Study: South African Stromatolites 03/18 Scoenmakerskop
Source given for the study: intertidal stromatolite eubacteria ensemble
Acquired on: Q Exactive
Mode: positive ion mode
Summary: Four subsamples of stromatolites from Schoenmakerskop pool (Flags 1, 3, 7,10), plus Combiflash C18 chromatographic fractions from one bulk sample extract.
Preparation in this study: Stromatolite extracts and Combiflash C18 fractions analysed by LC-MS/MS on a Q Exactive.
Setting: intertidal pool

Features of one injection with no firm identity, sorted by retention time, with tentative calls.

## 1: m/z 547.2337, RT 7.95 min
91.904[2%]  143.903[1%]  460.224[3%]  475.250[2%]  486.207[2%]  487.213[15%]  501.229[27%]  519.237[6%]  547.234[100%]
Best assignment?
Tentative composition C33H31N4O4+.
Peaks:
  475.250 = C31H31N4O+ (C2O3 lost)
  487.213 = C31H27N4O2+ (C2H4O2 lost)
  501.229 = C32H29N4O2+ (CH2O2 lost)
  547.234 = C33H31N4O4+ (precursor)
Candidates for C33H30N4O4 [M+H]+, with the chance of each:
  C=Cc1c(C)c2cc3nc(c4c5[nH]c(cc6nc(cc1[nH]2)C(C)=C6CC)c(C)c5C(=O)OC4=O)C(CCC=O)=C3C (in silico): 0.12
  something else: 0.88

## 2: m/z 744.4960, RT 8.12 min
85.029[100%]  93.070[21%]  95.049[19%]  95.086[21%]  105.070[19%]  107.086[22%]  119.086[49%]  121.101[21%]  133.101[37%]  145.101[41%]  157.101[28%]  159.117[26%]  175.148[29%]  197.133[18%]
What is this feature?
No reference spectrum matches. Ranked ion formulas (unconfirmed): C43H71NO7P+, score 0.38. Small ions: 159.117 C12H15+, 157.101 C12H13+, 145.101 C11H13+, 133.101 C10H13+, 121.101 C9H13+, 119.086 C9H11+, 107.086 C8H11+, 105.070 C8H9+, 95.086 C7H11+, 95.049 C6H7O+, 93.070 C7H9+, 85.029 C4H5O2+.

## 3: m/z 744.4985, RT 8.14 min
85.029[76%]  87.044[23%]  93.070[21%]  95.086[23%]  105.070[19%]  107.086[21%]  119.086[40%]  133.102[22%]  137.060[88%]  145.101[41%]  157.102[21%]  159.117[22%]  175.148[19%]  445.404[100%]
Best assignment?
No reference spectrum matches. Ranked ion formulas (unconfirmed): C43H71NO7P+, score 0.17; C50H66NO4+, score 0.10. Small ions: 159.117 C12H15+, 157.102 C12H13+, 145.101 C11H13+, 133.102 C10H13+, 119.086 C9H11+, 107.086 C8H11+, 105.070 C8H9+, 95.086 C7H11+, 93.070 C7H9+, 87.044 C4H7O2+, 85.029 C4H5O2+.

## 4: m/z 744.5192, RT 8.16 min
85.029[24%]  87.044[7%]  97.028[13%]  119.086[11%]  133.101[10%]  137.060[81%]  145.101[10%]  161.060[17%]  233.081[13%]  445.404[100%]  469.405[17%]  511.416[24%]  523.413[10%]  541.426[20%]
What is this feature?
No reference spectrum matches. Ranked ion formulas (unconfirmed): C40H75NO9P+, score 0.70; C47H70NO6+, score 0.18. If right, neutral C40H74NO9P, [M+H]+. Assuming C40H75NO9P+: fragments: 523.413 C28H60O6P+, 469.405 C32H53O2+, 445.404 C30H53O2+, 233.081 C13H13O4+, 161.060 C10H9O2+, 145.101 C11H13+, 137.060 C8H9O2+, 133.101 C10H13+, 119.086 C9H11+, 97.028 C5H5O2+, 87.044 C4H7O2+, 85.029 C4H5O2+.

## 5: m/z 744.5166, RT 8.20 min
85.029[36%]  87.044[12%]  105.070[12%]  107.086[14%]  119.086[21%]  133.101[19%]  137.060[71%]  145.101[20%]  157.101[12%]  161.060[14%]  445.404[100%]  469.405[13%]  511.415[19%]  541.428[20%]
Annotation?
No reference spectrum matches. Ranked ion formulas (unconfirmed): C40H75NO9P+, score 0.52; C42H70N3O8+, score 0.09. If right, neutral C40H74NO9P, [M+H]+. Assuming C40H75NO9P+: main product ions: 469.405 C32H53O2+, 445.404 C30H53O2+, 161.060 C10H9O2+, 157.101 C12H13+, 145.101 C11H13+, 137.060 C8H9O2+, 133.101 C10H13+, 119.086 C9H11+, 107.086 C8H11+, 105.070 C8H9+, 87.044 C4H7O2+, 85.029 C4H5O2+.

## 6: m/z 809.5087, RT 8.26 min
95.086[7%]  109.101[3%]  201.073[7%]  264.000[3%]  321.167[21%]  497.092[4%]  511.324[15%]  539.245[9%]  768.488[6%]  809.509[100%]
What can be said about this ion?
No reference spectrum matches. No formula scored well. Small ions: 109.101 C8H13+, 95.086 C7H11+.

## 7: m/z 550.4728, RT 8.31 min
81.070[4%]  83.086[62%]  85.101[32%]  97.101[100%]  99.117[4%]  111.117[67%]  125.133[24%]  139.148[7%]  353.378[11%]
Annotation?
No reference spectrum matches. Ranked ion formulas (unconfirmed): C36H60N3O+, score 0.38. Small ions: 139.148 C10H19+, 125.133 C9H17+, 111.117 C8H15+, 97.101 C7H13+, 85.101 C6H13+, 83.086 C6H11+.

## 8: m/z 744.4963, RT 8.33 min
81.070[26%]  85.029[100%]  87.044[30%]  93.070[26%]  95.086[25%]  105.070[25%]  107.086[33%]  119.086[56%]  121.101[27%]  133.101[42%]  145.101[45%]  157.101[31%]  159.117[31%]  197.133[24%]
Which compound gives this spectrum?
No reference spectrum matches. Ranked ion formulas (unconfirmed): C43H71NO7P+, score 0.47. Small ions: 159.117 C12H15+, 157.101 C12H13+, 145.101 C11H13+, 133.101 C10H13+, 121.101 C9H13+, 119.086 C9H11+, 107.086 C8H11+, 105.070 C8H9+, 95.086 C7H11+, 93.070 C7H9+, 87.044 C4H7O2+, 85.029 C4H5O2+, 81.070 C6H9+.

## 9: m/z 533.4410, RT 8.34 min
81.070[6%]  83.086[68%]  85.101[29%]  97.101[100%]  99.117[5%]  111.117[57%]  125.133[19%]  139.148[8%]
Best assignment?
Tentative composition C30H61O7+. This scan alone may not settle the call.
Peaks:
  81.070 = C6H9+
  83.086 = C6H11+
  85.101 = C6H13+
  97.101 = C7H13+
  99.117 = C7H15+
  111.117 = C8H15+
  125.133 = C9H17+
  139.148 = C10H19+

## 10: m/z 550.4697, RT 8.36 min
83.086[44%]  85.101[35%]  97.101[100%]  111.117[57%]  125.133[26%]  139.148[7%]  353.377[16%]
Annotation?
Ion C30H64NO7+, likely [M+NH4]+ of C30H60O7; structure open.
Peaks:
  83.086 = C6H11+
  85.101 = C6H13+
  97.101 = C7H13+
  111.117 = C8H15+
  125.133 = C9H17+
  139.148 = C10H19+
  353.377 = C24H49O+

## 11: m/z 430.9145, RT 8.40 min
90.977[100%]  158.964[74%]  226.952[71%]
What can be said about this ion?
Probably not a sample metabolite as such: salt cluster ion, C6H6O12Na7+.

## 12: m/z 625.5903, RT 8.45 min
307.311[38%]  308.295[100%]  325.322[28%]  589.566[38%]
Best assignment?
[M+H]+ of C38H76N2O4; a weak lead is CCCCCCC(O)CCCCCCCCCCC(=O)NCCNC(=O)CCCCCCCCCCC(O)CCCCCC or something close to it. Likely class: Fatty Acyls.
Peaks:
  307.311 = C20H39N2+
  308.295 = C20H38NO+
  325.322 = C20H41N2O+
  589.566 = C38H73N2O2+ (2 H2O lost)
Candidates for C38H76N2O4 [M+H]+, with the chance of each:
  CCCCCCC(O)CCCCCCCCCCC(=O)NCCNC(=O)CCCCCCCCCCC(O)CCCCCC: 0.55
  something else: 0.45

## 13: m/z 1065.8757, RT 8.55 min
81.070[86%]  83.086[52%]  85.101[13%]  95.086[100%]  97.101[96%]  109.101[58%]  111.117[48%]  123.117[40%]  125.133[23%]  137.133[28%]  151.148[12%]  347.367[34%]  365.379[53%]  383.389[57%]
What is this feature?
Tentative composition C60H121O14+. This ion alone may not settle the call.
Peaks:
  81.070 = C6H9+
  83.086 = C6H11+
  85.101 = C6H13+
  95.086 = C7H11+
  97.101 = C7H13+
  109.101 = C8H13+
  111.117 = C8H15+
  123.117 = C9H15+
  125.133 = C9H17+
  137.133 = C10H17+
  151.148 = C11H19+
  347.367 = C25H47+
  365.379 = C25H49O+
  383.389 = C25H51O2+

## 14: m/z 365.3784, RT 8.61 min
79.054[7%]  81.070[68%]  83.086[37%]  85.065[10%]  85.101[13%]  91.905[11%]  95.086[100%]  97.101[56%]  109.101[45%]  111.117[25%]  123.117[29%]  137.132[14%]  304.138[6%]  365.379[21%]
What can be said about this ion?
Tentative composition C25H49O+.
Peaks:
  79.054 = C6H7+
  81.070 = C6H9+
  83.086 = C6H11+
  85.065 = C5H9O+
  85.101 = C6H13+
  95.086 = C7H11+
  97.101 = C7H13+
  109.101 = C8H13+
  111.117 = C8H15+
  123.117 = C9H15+
  137.132 = C10H17+
  365.379 = C25H49O+ (precursor)
Candidates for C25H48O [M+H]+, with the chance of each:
  pentacos-10-enal, CCCCCCCCCCCCCCC=CCCCCCCCCC=O: 0.12
  pentacos-16-en-2-one, CCCCCCCCC=CCCCCCCCCCCCCCC(C)=O: 0.04
  something else: 0.84

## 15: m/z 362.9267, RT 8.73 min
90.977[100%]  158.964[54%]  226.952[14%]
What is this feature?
Probably not a sample metabolite as such: salt cluster ion, C5H5O10Na6+.

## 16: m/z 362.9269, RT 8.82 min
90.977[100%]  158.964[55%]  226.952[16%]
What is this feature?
Probably not a sample metabolite as such: salt cluster ion, C5H5O10Na6+.

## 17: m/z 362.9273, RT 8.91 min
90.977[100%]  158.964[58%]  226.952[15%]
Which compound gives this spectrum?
Probably not a sample metabolite as such: salt cluster ion, C5H5O10Na6+.

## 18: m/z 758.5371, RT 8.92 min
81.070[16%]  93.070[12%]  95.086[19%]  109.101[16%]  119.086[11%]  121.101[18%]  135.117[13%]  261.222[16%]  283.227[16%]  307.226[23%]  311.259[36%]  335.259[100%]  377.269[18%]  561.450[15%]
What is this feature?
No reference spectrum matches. Ranked ion formulas (unconfirmed): C48H72NO6+, score 0.42. Small ions: 135.117 C10H15+, 121.101 C9H13+, 119.086 C9H11+, 109.101 C8H13+, 95.086 C7H11+, 93.070 C7H9+, 81.070 C6H9+.

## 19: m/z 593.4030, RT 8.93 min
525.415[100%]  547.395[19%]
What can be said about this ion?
Tentative composition C32H58NaO8+.

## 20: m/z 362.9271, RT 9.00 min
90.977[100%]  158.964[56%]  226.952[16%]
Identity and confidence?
Probably not a sample metabolite as such: salt cluster ion, C5H5O10Na6+.

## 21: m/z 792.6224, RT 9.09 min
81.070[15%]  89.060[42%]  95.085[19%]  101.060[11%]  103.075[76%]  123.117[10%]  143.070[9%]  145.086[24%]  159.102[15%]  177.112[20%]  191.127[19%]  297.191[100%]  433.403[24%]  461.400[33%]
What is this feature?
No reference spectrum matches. No formula scored well. Small ions: 159.102 C8H15O3+, 145.086 C7H13O3+, 123.117 C9H15+, 103.075 C5H11O2+, 101.060 C5H9O2+, 95.085 C7H11+, 89.060 C4H9O2+, 81.070 C6H9+. Commonly read as 89.060 (polyethylene glycol unit), though other structures fit.

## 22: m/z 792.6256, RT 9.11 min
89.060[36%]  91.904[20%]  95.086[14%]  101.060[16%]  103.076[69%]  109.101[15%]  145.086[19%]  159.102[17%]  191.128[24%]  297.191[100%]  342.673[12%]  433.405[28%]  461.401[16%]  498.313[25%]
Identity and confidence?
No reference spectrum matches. No formula scored well. Small ions: 159.102 C8H15O3+, 145.086 C7H13O3+, 109.101 C8H13+, 103.076 C5H11O2+, 101.060 C5H9O2+, 95.086 C7H11+, 89.060 C4H9O2+. Commonly read as 89.060 (polyethylene glycol unit), though other structures fit.

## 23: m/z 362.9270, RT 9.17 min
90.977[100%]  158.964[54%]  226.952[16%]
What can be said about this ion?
Probably not a sample metabolite as such: salt cluster ion, C5H5O10Na6+.

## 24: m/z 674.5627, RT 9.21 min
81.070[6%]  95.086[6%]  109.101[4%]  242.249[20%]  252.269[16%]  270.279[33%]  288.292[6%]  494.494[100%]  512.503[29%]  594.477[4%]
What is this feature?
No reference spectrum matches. No formula scored well. Small ions: 95.086 C7H11+, 81.070 C6H9+.

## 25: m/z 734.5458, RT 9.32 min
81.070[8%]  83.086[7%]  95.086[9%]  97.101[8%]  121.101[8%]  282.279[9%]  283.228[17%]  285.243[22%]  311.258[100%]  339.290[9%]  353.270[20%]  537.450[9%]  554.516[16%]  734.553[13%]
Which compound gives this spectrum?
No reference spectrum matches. No formula scored well. Small ions: 121.101 C9H13+, 97.101 C7H13+, 95.086 C7H11+, 83.086 C6H11+, 81.070 C6H9+.

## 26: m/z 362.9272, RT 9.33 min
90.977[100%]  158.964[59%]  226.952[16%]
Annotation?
Probably not a sample metabolite as such: salt cluster ion, C5H5O10Na6+.

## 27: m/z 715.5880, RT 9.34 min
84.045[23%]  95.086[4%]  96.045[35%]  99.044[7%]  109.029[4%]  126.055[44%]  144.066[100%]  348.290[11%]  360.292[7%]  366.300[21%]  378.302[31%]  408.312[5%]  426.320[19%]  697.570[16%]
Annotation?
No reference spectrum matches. No formula scored well. Small ions: 144.066 C6H10NO3+, 126.055 C6H8NO2+, 99.044 C5H7O2+, 96.045 C5H6NO+, 84.045 C4H6NO+. Commonly read as 84.045 (glutamate or glutamine fragment), though other structures fit.

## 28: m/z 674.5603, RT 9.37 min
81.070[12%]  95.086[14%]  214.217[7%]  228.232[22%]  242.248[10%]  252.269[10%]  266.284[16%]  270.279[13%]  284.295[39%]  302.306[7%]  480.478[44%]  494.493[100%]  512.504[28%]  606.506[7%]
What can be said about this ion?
Probably HexCer 32:0;O2, C38H75NO8, as [M+H]+.
Peaks:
  81.070 = C6H9+
  95.086 = C7H11+
  214.217 = C13H28NO+
  228.232 = C14H30NO+
  242.248 = C15H32NO+
  252.269 = C17H34N+
  266.284 = C18H36N+
  270.279 = C17H36NO+
  284.295 = C18H38NO+
  302.306 = C18H40NO2+
  480.478 = C31H62NO2+
  494.493 = C32H64NO2+
  512.504 = C32H66NO3+

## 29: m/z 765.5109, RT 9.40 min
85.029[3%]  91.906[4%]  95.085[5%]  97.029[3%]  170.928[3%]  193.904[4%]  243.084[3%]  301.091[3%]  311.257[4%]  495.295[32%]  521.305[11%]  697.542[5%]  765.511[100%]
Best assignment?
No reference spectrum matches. No formula scored well. Small ions: 97.029 C5H5O2+, 95.085 C7H11+, 85.029 C4H5O2+.
